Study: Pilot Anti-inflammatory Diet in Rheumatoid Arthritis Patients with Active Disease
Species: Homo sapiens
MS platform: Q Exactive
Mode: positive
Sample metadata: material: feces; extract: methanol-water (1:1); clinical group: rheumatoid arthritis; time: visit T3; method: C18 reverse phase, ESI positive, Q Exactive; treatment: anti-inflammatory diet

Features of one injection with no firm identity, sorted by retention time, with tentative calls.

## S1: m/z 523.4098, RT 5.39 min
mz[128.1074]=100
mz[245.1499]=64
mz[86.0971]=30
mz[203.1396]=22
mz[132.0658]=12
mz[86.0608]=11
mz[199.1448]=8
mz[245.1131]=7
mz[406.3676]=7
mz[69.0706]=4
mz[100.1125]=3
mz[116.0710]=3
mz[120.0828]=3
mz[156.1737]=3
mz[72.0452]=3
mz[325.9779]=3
Formula candidates: C30H55N2O5+ 0.48. Small ions: 132.0658 C5H10NO3+, 128.1074 C7H14NO+, 86.0971 C5H12N+, 86.0608 C4H8NO+.

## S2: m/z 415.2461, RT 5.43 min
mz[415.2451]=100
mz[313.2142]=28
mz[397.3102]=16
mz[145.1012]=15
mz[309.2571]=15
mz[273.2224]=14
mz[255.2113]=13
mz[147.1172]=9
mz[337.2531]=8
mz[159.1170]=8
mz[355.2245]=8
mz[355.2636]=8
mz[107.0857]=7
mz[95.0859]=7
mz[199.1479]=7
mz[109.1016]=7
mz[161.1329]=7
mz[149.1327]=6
C23H36NaO5+; most likely C23H36O5 as [M+Na]+. No structure assigned. (p = 0.70).
Assigned peaks: 95.0859 C7H11+ | 107.0857 C8H11+ | 109.1016 C8H13+ | 145.1012 C11H13+ | 147.1172 C11H15+ | 149.1327 C11H17+ | 159.1170 C12H15+ | 161.1329 C12H17+ | 199.1479 C15H19+ | 255.2113 C19H27+ | 273.2224 C19H29O+ | 313.2142 C19H30NaO2+ | 355.2245 C21H32NaO3+ loss of C2H4O2 | 415.2451 C23H36NaO5+ precursor

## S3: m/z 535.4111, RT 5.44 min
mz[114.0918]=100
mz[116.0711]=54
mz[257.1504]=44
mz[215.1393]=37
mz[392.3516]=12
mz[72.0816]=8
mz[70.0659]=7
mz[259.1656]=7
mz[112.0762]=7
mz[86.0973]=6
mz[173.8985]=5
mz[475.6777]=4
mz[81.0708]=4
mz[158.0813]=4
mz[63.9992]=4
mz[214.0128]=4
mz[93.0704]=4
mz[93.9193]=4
Ion formula probably C31H55N2O5+. (p = 0.72).
Assigned peaks: 70.0659 C4H8N+ | 72.0816 C4H10N+ | 81.0708 C6H9+ | 86.0973 C5H12N+ | 112.0762 C6H10NO+ | 114.0918 C6H12NO+ | 116.0711 C5H10NO2+ | 215.1393 C10H19N2O3+ | 257.1504 C12H21N2O4+ | 259.1656 C12H23N2O4+

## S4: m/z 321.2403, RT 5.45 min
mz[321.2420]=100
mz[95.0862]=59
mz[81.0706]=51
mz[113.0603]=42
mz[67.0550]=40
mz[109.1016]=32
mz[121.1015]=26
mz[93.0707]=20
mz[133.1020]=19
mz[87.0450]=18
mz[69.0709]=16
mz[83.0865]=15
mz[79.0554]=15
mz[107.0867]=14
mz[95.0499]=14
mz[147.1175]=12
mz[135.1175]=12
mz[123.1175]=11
Ion formula probably C18H34NaO3+. (p = 0.78).
Assigned peaks: 67.0550 C5H7+ | 69.0709 C5H9+ | 79.0554 C6H7+ | 81.0706 C6H9+ | 83.0865 C6H11+ | 87.0450 C4H7O2+ | 93.0707 C7H9+ | 95.0499 C6H7O+ | 95.0862 C7H11+ | 107.0867 C8H11+ | 109.1016 C8H13+ | 113.0603 C6H9O2+ | 121.1015 C9H13+ | 123.1175 C9H15+ | 133.1020 C10H13+ | 135.1175 C10H15+ | 147.1175 C11H15+ | 321.2420 C18H34NaO3+ precursor

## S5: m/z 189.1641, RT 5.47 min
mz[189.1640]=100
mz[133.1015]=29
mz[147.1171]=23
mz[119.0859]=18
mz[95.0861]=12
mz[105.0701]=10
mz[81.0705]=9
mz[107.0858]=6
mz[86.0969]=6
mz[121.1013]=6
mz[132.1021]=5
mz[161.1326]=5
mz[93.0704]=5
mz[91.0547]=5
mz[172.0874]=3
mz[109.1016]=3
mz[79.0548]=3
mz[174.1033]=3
Losses from the precursor: C2H4 to 161.1326, C3H6 to 147.1171, C4H8 to 133.1015, C5H8 to 121.1013. Small ions: 161.1326 C12H17+, 147.1171 C11H15+, 133.1015 C10H13+, 121.1013 C9H13+, 119.0859 C9H11+, 109.1016 C8H13+, 107.0858 C8H11+, 105.0701 C8H9+, 95.0861 C7H11+, 93.0704 C7H9+, 91.0547 C7H7+, 81.0705 C6H9+, 79.0548 C6H7+.

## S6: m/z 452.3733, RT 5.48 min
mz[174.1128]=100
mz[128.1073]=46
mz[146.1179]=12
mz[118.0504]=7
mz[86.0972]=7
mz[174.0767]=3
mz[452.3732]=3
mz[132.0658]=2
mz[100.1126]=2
Ion formula probably C27H50NO4+. This scan alone may not settle the call. (p = 0.85).
Assigned peaks: 174.1128 C8H16NO3+ | 452.3732 C27H50NO4+ precursor

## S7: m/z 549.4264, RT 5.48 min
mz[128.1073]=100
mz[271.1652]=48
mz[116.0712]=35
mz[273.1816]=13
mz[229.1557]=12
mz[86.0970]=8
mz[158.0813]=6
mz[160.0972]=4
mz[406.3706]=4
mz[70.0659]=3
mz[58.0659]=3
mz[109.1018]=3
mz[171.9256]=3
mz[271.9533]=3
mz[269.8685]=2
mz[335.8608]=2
Formula candidates: C32H57N2O5+ 0.87. Assuming C32H57N2O5+: main product ions: 273.1816 C13H25N2O4+, 271.1652 C13H23N2O4+, 229.1557 C11H21N2O3+, 160.0972 C7H14NO3+, 158.0813 C7H12NO3+, 128.1073 C7H14NO+, 116.0712 C5H10NO2+, 86.0970 C5H12N+.

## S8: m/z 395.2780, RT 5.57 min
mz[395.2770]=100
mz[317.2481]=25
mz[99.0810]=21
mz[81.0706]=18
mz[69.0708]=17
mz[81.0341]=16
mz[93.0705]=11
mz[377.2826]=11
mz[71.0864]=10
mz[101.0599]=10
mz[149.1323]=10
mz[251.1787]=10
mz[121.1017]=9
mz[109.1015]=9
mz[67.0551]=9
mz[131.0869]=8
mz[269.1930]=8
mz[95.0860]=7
Small ions: 121.1017 C9H13+, 109.1015 C8H13+, 101.0599 C5H9O2+, 99.0810 C6H11O+, 95.0860 C7H11+, 93.0705 C7H9+, 81.0706 C6H9+, 81.0341 C5H5O+.

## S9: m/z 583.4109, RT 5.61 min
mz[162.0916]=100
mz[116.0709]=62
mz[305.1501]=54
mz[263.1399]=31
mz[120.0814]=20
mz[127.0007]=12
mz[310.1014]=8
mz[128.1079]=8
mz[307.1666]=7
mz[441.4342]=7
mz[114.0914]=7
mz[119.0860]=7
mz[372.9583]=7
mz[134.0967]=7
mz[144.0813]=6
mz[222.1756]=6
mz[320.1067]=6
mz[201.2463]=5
Small ions: 144.0813 C10H10N+, 134.0967 C9H12N+, 128.1079 C7H14NO+, 120.0814 C8H10N+, 119.0860 C9H11+, 116.0709 C5H10NO2+, 114.0914 C6H12NO+.

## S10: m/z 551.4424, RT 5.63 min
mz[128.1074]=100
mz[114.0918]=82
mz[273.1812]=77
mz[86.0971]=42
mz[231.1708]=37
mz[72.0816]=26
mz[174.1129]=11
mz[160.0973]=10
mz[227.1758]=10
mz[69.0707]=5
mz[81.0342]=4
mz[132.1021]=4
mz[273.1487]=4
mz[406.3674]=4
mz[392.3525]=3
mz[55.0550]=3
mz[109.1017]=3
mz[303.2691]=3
Formula candidates: C32H59N2O5+ 0.81. Assuming C32H59N2O5+: main product ions: 273.1812 C13H25N2O4+, 273.1487 C17H21O3+, 231.1708 C11H23N2O3+, 227.1758 C12H23N2O2+, 174.1129 C8H16NO3+, 160.0973 C7H14NO3+, 132.1021 C6H14NO2+, 128.1074 C7H14NO+, 114.0918 C6H12NO+, 86.0971 C5H12N+, 81.0342 C5H5O+, 72.0816 C4H10N+, 69.0707 C5H9+.

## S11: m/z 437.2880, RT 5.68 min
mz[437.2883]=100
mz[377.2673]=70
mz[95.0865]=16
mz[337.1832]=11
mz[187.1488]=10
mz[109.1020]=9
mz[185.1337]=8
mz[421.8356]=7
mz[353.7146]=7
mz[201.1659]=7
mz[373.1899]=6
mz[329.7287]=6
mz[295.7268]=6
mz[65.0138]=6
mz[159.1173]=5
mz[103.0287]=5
Ion formula probably C23H42NaO6+. (p = 0.74).
Assigned peaks: 95.0865 C7H11+ | 109.1020 C8H13+ | 159.1173 C12H15+ | 185.1337 C14H17+ | 187.1488 C14H19+ | 377.2673 C21H38NaO4+ loss of C2H4O2 | 437.2883 C23H42NaO6+ precursor

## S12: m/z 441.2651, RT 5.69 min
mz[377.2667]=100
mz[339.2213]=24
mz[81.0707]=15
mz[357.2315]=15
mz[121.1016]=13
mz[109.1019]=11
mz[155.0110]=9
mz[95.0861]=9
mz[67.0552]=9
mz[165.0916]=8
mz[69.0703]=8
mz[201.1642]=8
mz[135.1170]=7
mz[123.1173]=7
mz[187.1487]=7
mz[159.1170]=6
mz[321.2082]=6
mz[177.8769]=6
Ion formula probably C27H37O5+. The call may need more than this one scan.

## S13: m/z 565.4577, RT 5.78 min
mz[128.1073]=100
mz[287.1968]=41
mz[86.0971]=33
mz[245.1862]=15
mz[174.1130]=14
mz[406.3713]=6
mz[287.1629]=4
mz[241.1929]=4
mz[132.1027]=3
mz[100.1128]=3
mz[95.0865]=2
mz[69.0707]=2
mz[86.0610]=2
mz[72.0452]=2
Formula candidates: C33H61N2O5+ 0.76. Assuming C33H61N2O5+: peaks explained: 287.1968 C14H27N2O4+, 245.1862 C12H25N2O3+, 174.1130 C8H16NO3+, 128.1073 C7H14NO+, 86.0971 C5H12N+.

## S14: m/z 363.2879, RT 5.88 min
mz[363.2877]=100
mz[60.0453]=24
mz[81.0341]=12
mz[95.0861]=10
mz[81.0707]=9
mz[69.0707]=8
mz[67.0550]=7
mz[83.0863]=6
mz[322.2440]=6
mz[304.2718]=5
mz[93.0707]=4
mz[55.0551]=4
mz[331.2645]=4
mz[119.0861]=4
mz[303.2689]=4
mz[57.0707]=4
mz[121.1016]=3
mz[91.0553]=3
Composition C21H40NaO3+; not identified further. Another ion of the same compound would help confirm this. (p = 0.97).
Assigned peaks: 55.0551 C4H7+ | 57.0707 C4H9+ | 67.0550 C5H7+ | 69.0707 C5H9+ | 81.0341 C5H5O+ | 81.0707 C6H9+ | 83.0863 C6H11+ | 91.0553 C7H7+ | 93.0707 C7H9+ | 95.0861 C7H11+ | 119.0861 C9H11+ | 121.1016 C9H13+ | 303.2689 C21H35O+ loss of H5NaO2 | 363.2877 C21H40NaO3+ precursor

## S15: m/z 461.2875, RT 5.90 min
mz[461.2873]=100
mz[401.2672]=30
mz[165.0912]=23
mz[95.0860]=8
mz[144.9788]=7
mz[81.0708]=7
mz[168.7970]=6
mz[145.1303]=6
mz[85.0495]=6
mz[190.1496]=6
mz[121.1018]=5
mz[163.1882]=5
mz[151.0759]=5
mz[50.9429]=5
C25H42NaO6+; most likely C25H42O6 as [M+Na]+. No structure assigned. (p = 0.89).
Assigned peaks: 81.0708 C6H9+ | 95.0860 C7H11+ | 121.1018 C9H13+ | 151.0759 C9H11O2+ | 165.0912 C10H13O2+ | 401.2672 C23H38NaO4+ loss of C2H4O2 | 461.2873 C25H42NaO6+ precursor

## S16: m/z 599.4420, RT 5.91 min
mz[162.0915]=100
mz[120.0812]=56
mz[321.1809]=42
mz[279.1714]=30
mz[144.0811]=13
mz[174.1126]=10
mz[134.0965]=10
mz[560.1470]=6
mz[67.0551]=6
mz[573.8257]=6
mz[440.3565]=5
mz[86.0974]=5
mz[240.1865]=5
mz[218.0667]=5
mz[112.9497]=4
Formula candidates: C36H59N2O5+ 0.54. Assuming C36H59N2O5+: fragment formulas: 321.1809 C17H25N2O4+, 279.1714 C15H23N2O3+, 174.1126 C8H16NO3+, 162.0915 C10H12NO+, 144.0811 C10H10N+, 134.0965 C9H12N+, 120.0812 C8H10N+, 86.0974 C5H12N+, 67.0551 C5H7+.

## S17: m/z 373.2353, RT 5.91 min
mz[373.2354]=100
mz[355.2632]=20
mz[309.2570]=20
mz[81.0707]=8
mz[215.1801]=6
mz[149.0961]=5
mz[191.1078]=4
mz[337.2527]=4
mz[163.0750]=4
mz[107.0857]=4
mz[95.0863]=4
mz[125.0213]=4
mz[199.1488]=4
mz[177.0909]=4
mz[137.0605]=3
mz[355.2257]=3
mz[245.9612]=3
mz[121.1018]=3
Ion formula probably C21H34NaO4+. This scan alone may not settle the call. (p = 0.69).
Assigned peaks: 81.0707 C6H9+ | 95.0863 C7H11+ | 107.0857 C8H11+ | 121.1018 C9H13+ | 125.0213 C4H6NaO3+ | 137.0605 C8H9O2+ | 149.0961 C10H13O+ | 163.0750 C10H11O2+ | 177.0909 C11H13O2+ | 191.1078 C12H15O2+ | 199.1488 C15H19+ | 215.1801 C16H23+ | 355.2257 C21H32NaO3+ loss of H2O | 373.2354 C21H34NaO4+ precursor
Candidates for C21H34O4 [M+Na]+, with the chance of each: Tetrahydrocorticosterone, CC12CC(O)C3C(CCC4CC(O)CCC43C)C1CCC2C(=O)CO: 20% | not listed: 80%

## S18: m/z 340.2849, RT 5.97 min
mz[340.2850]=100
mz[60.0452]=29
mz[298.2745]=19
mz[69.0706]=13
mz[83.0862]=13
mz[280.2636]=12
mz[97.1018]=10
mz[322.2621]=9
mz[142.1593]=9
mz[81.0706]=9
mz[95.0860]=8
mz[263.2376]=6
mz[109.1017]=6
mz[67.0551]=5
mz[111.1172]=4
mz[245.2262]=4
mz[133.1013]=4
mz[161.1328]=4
C20H38NO3+; most likely C20H37NO3 as [M+H]+. No structure assigned. (p = 0.79).
Assigned peaks: 60.0452 C2H6NO+ | 67.0551 C5H7+ | 69.0706 C5H9+ | 81.0706 C6H9+ | 83.0862 C6H11+ | 95.0860 C7H11+ | 97.1018 C7H13+ | 109.1017 C8H13+ | 111.1172 C8H15+ | 133.1013 C10H13+ | 142.1593 C9H20N+ | 161.1328 C12H17+ | 245.2262 C18H29+ loss of C2H9NO3 | 263.2376 C18H31O+ loss of C2H7NO2 | 280.2636 C18H34NO+ loss of C2H4O2 | 298.2745 C18H36NO2+ loss of C2H2O | 340.2850 C20H38NO3+ precursor

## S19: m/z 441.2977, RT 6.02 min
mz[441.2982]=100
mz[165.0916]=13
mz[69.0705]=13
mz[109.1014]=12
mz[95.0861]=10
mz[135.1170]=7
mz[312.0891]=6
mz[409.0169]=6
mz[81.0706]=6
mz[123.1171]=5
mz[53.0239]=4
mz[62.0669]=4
C26H42NaO4+; most likely C26H42O4 as [M+Na]+. No structure assigned. Another ion of the same compound would help confirm this. (p = 0.72).
Assigned peaks: 69.0705 C5H9+ | 81.0706 C6H9+ | 95.0861 C7H11+ | 109.1014 C8H13+ | 123.1171 C9H15+ | 135.1170 C10H15+ | 165.0916 C10H13O2+ | 441.2982 C26H42NaO4+ precursor

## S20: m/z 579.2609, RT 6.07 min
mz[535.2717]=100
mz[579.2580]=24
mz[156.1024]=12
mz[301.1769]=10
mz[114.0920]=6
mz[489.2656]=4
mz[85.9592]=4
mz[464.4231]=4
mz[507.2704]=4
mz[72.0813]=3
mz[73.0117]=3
Formula candidates: C21H43N2O16+ 0.76. Assuming C21H43N2O16+: peaks explained: 535.2717 C20H43N2O14+, 489.2656 C19H41N2O12+, 301.1769 C14H25N2O5+, 156.1024 C8H14NO2+, 114.0920 C6H12NO+. Losses from the precursor: CO2 to 535.2717.

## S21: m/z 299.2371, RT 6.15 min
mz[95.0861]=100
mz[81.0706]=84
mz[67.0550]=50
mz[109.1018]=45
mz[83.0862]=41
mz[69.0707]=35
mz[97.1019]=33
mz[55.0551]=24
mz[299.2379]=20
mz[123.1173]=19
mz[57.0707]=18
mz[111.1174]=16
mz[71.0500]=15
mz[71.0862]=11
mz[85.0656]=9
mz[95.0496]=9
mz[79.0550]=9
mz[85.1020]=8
Ion formula probably C21H31O+. (p = 0.70).
Assigned peaks: 55.0551 C4H7+ | 57.0707 C4H9+ | 67.0550 C5H7+ | 69.0707 C5H9+ | 71.0500 C4H7O+ | 71.0862 C5H11+ | 79.0550 C6H7+ | 81.0706 C6H9+ | 83.0862 C6H11+ | 85.0656 C5H9O+ | 85.1020 C6H13+ | 95.0496 C6H7O+ | 95.0861 C7H11+ | 97.1019 C7H13+ | 109.1018 C8H13+ | 111.1174 C8H15+ | 123.1173 C9H15+ | 299.2379 C21H31O+ precursor

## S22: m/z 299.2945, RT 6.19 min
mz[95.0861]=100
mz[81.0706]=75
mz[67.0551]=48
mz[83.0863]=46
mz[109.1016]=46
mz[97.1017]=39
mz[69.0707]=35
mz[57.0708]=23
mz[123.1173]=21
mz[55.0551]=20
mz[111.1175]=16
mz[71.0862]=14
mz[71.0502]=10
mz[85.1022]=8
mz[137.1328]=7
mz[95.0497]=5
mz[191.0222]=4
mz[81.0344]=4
C19H39O2+; most likely C19H38O2 as [M+H]+. No structure assigned. (p = 0.86).
Assigned peaks: 55.0551 C4H7+ | 57.0708 C4H9+ | 67.0551 C5H7+ | 69.0707 C5H9+ | 71.0502 C4H7O+ | 71.0862 C5H11+ | 81.0706 C6H9+ | 83.0863 C6H11+ | 85.1022 C6H13+ | 95.0861 C7H11+ | 97.1017 C7H13+ | 109.1016 C8H13+ | 111.1175 C8H15+ | 123.1173 C9H15+ | 137.1328 C10H17+
Candidates for C19H38O2 [M+H]+, with the chance of each: nonadec-10-ene-1,2-diol, CCCCCCCCC=CCCCCCCCC(O)CO: 7% | 10-hydroxynonadecan-2-one, CCCCCCCCCC(O)CCCCCCCC(C)=O: 5% | not listed: 88%

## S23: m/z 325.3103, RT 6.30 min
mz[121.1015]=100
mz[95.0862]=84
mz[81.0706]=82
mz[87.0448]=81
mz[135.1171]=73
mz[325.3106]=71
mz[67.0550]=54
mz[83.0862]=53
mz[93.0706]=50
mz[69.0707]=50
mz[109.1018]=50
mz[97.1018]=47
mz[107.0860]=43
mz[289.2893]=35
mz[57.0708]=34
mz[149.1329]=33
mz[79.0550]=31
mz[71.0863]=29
A weak lead: FA 21:1, C21H40O2, [M+H]+. (p = 0.68).
Assigned peaks: 57.0708 C4H9+ | 67.0550 C5H7+ | 69.0707 C5H9+ | 71.0863 C5H11+ | 79.0550 C6H7+ | 81.0706 C6H9+ | 83.0862 C6H11+ | 87.0448 C4H7O2+ | 93.0706 C7H9+ | 95.0862 C7H11+ | 97.1018 C7H13+ | 107.0860 C8H11+ | 109.1018 C8H13+ | 121.1015 C9H13+ | 135.1171 C10H15+ | 149.1329 C11H17+ | 289.2893 C21H37+ loss of 2 H2O | 325.3106 C21H41O2+ precursor

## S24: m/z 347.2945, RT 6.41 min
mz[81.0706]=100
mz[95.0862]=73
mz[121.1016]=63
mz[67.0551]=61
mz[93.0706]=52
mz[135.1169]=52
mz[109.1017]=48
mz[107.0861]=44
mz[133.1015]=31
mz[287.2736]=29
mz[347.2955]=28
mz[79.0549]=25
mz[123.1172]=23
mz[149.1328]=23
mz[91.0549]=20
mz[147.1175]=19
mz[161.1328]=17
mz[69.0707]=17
Likely the lipid FA 23:4 (C23H38O2, [M+H]+). (p = 0.70).
Assigned peaks: 67.0551 C5H7+ | 69.0707 C5H9+ | 79.0549 C6H7+ | 81.0706 C6H9+ | 91.0549 C7H7+ | 93.0706 C7H9+ | 95.0862 C7H11+ | 107.0861 C8H11+ | 109.1017 C8H13+ | 121.1016 C9H13+ | 123.1172 C9H15+ | 133.1015 C10H13+ | 135.1169 C10H15+ | 147.1175 C11H15+ | 149.1328 C11H17+ | 161.1328 C12H17+ | 287.2736 C21H35+ loss of C2H4O2 | 347.2955 C23H39O2+ precursor

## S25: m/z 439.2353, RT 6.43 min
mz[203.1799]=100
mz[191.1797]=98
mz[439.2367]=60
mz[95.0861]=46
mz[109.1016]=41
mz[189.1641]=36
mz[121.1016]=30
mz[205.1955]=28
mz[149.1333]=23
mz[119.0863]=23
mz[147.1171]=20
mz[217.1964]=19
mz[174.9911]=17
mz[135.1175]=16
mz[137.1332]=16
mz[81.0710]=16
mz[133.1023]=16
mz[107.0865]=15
Small ions: 149.1333 C11H17+, 147.1171 C11H15+, 137.1332 C10H17+, 135.1175 C10H15+, 121.1016 C9H13+, 119.0863 C9H11+, 109.1016 C8H13+, 95.0861 C7H11+.
